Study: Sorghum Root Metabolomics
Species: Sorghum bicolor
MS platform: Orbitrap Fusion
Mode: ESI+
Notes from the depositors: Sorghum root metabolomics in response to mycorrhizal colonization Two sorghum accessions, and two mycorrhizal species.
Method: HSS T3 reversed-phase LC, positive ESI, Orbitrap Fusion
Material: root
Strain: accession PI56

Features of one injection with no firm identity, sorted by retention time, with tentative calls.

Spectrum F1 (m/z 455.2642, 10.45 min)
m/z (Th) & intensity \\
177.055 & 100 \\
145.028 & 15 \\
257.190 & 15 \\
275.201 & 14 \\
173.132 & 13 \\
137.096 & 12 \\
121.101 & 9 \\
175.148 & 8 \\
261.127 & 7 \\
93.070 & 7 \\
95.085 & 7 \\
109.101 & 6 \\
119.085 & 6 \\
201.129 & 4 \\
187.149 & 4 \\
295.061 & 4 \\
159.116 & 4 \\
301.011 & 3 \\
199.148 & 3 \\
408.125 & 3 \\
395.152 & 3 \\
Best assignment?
Tentative composition C24H39O8+. (p = 0.78).
Peak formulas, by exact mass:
- 93.070: C7H9+
- 95.085: C7H11+
- 109.101: C8H13+
- 119.085: C9H11+
- 121.101: C9H13+
- 137.096: C9H13O+
- 145.028: C9H5O2+
- 173.132: C13H17+
- 175.148: C13H19+
- 177.055: C10H9O3+

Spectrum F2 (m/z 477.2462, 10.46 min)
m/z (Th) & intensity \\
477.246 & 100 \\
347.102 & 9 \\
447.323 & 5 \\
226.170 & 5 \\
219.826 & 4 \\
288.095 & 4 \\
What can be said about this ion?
Tentative composition C24H38NaO8+. This ion alone may not settle the call.

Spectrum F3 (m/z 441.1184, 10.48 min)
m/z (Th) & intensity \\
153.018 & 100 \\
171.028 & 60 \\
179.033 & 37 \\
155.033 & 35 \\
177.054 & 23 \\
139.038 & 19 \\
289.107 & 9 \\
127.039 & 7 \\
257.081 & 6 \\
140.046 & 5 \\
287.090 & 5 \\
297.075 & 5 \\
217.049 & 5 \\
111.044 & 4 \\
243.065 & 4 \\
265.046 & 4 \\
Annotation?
C23H21O9+; most likely C23H20O9 as [M+H]+. No structure assigned. (p = 0.87).
Peak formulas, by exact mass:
- 111.044: C6H7O2+
- 127.039: C6H7O3+
- 139.038: C7H7O3+
- 153.018: C7H5O4+
- 155.033: C7H7O4+
- 171.028: C7H7O5+
- 177.054: C10H9O3+
- 179.033: C9H7O4+
- 217.049: C12H9O4+
- 243.065: C14H11O4+ (C9H10O5 lost)
- 287.090: C16H15O5+ (C7H6O4 lost)
- 289.107: C16H17O5+ (C7H4O4 lost)
- 297.075: C17H13O5+ (C6H8O4 lost)

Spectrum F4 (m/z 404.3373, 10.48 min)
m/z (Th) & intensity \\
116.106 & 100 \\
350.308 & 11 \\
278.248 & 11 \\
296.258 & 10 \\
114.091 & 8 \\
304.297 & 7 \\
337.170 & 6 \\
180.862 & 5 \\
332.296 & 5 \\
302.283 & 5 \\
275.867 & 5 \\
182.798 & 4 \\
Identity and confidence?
Small ions: 116.106 C6H14NO+, 114.091 C6H12NO+. Formula candidates: C22H46NO5+ 0.38.

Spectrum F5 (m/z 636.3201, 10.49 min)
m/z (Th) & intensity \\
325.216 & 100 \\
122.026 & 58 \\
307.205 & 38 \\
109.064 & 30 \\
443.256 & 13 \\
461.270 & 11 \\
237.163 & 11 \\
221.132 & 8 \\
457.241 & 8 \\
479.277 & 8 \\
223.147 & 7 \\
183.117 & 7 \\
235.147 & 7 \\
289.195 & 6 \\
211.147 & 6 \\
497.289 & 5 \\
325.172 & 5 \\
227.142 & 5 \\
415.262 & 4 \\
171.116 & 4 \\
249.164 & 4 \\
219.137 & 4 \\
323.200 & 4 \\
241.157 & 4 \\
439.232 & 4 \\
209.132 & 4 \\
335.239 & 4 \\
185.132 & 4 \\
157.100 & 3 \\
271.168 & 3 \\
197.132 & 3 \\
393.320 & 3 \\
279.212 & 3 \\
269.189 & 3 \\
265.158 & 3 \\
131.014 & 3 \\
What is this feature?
C33H50NO9S+; most likely C33H49NO9S as [M+H]+. No structure assigned. (p = 0.71).
Peak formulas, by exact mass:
- 109.064: C7H9O+
- 122.026: C3H8NO2S+
- 171.116: C13H15+
- 183.117: C14H15+
- 211.147: C16H19+
- 219.137: C14H19O2+
- 221.132: C17H17+
- 223.147: C17H19+
- 227.142: C16H19O+
- 235.147: C18H19+
- 237.163: C18H21+
- 249.164: C19H21+
- 307.205: C22H27O+
- 325.216: C22H29O2+
- 443.256: C30H35O3+ (C3H15NO6S lost)
- 457.241: C23H37O9+ (C10H13NS lost)
- 461.270: C27H41O4S+ (C6H9NO5 lost)
- 479.277: C30H39O5+ (C3H11NO4S lost)
- 497.289: C30H41O6+ (C3H9NO3S lost)

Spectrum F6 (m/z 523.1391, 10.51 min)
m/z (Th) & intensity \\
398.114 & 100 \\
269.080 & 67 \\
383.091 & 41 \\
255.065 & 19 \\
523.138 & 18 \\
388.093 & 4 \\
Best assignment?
Tentative composition C31H23O8+. This ion alone may not settle the call. (p = 0.65).
Peak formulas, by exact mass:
- 255.065: C15H11O4+
- 269.080: C16H13O4+
- 383.091: C24H15O5+ (C7H8O3 lost)
- 398.114: C25H18O5+•
- 523.138: precursor

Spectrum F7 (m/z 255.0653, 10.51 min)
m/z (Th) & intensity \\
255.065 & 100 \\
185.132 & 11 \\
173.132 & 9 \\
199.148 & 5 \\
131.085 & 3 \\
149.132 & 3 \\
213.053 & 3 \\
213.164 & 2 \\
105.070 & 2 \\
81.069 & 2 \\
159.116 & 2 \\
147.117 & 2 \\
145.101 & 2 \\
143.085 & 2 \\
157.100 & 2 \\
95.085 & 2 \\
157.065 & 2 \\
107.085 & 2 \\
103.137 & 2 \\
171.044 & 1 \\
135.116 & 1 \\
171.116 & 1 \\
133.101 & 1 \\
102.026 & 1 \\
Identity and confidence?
Tentative composition C15H11O4+. May be an in-source fragment.

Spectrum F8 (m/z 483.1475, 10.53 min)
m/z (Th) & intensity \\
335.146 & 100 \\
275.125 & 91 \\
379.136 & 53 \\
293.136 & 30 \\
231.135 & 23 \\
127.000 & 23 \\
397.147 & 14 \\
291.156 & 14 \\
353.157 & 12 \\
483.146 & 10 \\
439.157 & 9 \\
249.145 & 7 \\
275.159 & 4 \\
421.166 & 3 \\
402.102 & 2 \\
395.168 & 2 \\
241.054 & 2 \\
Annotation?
C20H28NaO12+; most likely C20H28O12 as [M+Na]+. No structure assigned. (p = 0.98).
Peak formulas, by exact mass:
- 127.000: C3H4NaO4+
- 231.135: C13H20NaO2+
- 249.145: C13H22NaO3+
- 275.125: C14H20NaO4+
- 291.156: C15H24NaO4+ (C5H4O8 lost)
- 353.157: C16H26NaO7+ (C4H2O5 lost)
- 379.136: C19H23O8+ (CH5NaO4 lost)
- 397.147: C19H25O9+ (CH3NaO3 lost)
- 439.157: C19H28NaO10+ (CO2 lost)
- 483.146: precursor

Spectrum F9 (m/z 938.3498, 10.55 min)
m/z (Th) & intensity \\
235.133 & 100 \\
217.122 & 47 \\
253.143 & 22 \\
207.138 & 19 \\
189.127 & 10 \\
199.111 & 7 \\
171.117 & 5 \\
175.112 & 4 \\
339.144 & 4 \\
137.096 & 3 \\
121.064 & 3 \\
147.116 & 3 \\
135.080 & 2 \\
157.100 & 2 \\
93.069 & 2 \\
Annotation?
Tentative composition C40H60NO24+. This ion alone may not settle the call. (p = 0.69).
Peak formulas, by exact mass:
- 171.117: C13H15+
- 175.112: C12H15O+
- 189.127: C13H17O+
- 199.111: C14H15O+
- 207.138: C13H19O2+
- 217.122: C14H17O2+
- 235.133: C14H19O3+
- 253.143: C14H21O4+

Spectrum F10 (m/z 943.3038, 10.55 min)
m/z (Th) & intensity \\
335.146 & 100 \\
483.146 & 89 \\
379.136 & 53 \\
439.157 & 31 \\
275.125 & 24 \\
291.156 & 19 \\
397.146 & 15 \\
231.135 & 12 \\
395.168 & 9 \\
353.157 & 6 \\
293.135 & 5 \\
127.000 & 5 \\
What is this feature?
Tentative composition C40H56NaO24+. (p = 0.70).
Peak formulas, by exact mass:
- 127.000: C3H4NaO4+
- 231.135: C13H20NaO2+
- 275.125: C14H20NaO4+
- 291.156: C15H24NaO4+
- 293.135: C14H22NaO5+
- 335.146: C16H24NaO6+
- 379.136: C17H24NaO8+
- 395.168: C20H27O8+
- 397.146: C17H26NaO9+
- 439.157: C19H28NaO10+
- 483.146: C20H28NaO12+

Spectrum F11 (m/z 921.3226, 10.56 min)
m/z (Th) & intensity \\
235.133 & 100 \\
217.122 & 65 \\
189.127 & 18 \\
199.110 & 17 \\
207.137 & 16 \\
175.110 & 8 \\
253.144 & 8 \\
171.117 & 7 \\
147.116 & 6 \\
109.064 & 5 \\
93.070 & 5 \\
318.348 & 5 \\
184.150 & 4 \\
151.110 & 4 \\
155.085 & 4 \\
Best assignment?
Tentative composition C40H57O24+. This ion alone may not settle the call. (p = 0.69).
Peak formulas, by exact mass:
- 93.070: C7H9+
- 109.064: C7H9O+
- 147.116: C11H15+
- 171.117: C13H15+
- 175.110: C12H15O+
- 189.127: C13H17O+
- 199.110: C14H15O+
- 207.137: C13H19O2+
- 217.122: C14H17O2+
- 235.133: C14H19O3+

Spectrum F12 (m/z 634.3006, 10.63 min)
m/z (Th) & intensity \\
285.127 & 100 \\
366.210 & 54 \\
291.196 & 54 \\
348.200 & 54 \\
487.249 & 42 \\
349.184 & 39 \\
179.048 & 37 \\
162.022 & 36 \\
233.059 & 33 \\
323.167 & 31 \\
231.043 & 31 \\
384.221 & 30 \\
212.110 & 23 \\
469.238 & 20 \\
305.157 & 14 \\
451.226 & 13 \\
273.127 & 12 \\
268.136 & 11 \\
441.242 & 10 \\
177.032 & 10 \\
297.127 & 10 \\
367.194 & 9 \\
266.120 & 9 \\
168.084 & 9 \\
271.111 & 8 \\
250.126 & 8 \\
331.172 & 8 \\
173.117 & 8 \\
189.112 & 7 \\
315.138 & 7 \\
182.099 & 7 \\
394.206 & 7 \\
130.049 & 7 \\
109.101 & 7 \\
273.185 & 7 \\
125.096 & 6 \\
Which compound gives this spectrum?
Tentative composition C28H48N3O11S+. (p = 0.73).
Peak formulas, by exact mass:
- 109.101: C8H13+
- 125.096: C8H13O+
- 130.049: C5H8NO3+
- 162.022: C5H8NO3S+
- 168.084: C9H14NS+
- 173.117: C9H17O3+
- 182.099: C10H16NS+
- 189.112: C9H17O4+
- 212.110: C11H18NOS+
- 266.120: C14H20NO2S+
- 268.136: C14H22NO2S+
- 271.111: C20H15O+
- 273.185: C18H25O2+
- 331.172: C20H27O2S+
- 348.200: C16H30NO7+
- 349.184: C16H29O8+
- 366.210: C16H32NO8+
- 367.194: C16H31O9+
- 384.221: C16H34NO9+
- 394.206: C17H32NO9+
- 441.242: C18H37N2O10+ (C10H11NOS lost)
- 451.226: C19H35N2O10+ (C9H13NOS lost)
- 469.238: C19H37N2O11+ (C9H11NS lost)
- 487.249: C26H37N3O4S+•

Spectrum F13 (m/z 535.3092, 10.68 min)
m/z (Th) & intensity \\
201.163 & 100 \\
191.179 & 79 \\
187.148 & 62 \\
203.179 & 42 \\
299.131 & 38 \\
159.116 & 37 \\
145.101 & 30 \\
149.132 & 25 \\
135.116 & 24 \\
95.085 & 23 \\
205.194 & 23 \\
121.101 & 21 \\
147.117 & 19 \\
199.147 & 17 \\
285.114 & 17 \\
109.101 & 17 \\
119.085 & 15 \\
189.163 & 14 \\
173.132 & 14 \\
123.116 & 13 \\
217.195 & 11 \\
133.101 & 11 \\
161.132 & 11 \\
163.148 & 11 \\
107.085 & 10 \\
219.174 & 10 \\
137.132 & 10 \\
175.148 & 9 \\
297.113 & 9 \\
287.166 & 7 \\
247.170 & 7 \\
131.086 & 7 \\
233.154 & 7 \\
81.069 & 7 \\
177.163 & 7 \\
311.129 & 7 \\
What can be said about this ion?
Formula candidates: C30H47O6S+ 0.84. The first would be C30H46O6S as [M+H]+. Under C30H47O6S+: fragment formulas: 311.129 C16H23O4S+, 299.131 C15H23O4S+, 287.166 C15H27O3S+, 285.114 C14H21O4S+, 219.174 C15H23O+, 217.195 C16H25+, 205.194 C15H25+, 203.179 C15H23+, 201.163 C15H21+, 199.147 C15H19+, 191.179 C14H23+, 189.163 C14H21+, 187.148 C14H19+, 177.163 C13H21+, 175.148 C13H19+, 173.132 C13H17+, 163.148 C12H19+, 161.132 C12H17+, 159.116 C12H15+, 149.132 C11H17+, 147.117 C11H15+, 145.101 C11H13+, 137.132 C10H17+, 135.116 C10H15+, 133.101 C10H13+, 131.086 C10H11+, 123.116 C9H15+, 121.101 C9H13+, 119.085 C9H11+, 109.101 C8H13+, 107.085 C8H11+, 95.085 C7H11+, 81.069 C6H9+.

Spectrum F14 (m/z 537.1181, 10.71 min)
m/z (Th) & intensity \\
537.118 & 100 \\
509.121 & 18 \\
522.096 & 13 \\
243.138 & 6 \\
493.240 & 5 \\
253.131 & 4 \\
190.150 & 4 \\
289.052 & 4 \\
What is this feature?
Tentative composition C31H21O9+. A better scan would help confirm this.

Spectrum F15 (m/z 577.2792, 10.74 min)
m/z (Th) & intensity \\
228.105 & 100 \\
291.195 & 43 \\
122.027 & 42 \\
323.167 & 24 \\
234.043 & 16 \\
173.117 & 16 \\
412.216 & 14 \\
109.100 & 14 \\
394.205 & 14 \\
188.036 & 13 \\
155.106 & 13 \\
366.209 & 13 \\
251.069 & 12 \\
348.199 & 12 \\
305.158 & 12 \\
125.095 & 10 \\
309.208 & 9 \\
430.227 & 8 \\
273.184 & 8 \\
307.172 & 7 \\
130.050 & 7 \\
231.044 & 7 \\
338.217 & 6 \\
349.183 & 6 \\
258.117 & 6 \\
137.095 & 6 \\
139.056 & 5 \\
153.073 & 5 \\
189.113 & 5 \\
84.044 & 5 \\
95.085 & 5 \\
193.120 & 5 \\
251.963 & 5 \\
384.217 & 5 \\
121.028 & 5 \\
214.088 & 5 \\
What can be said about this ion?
Small ions: 173.117 C9H17O3+, 155.106 C9H15O2+, 130.050 C5H8NO3+, 125.095 C8H13O+, 109.100 C8H13+.

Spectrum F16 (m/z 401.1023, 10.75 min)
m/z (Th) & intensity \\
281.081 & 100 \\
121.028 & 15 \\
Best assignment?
Tentative composition C24H17O6+. (p = 0.76).
Peak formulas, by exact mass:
- 121.028: C7H5O2+
- 281.081: C17H13O4+ (C7H4O2 lost)
Chance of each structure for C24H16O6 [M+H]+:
- (7-acetyl-4-oxo-2-phenylchromen-3-yl) 2-hydroxybenzoate, CC(=O)c1ccc2c(=O)c(OC(=O)c3ccccc3O)c(-c3ccccc3)oc2c1: 12%
- something else: 88%
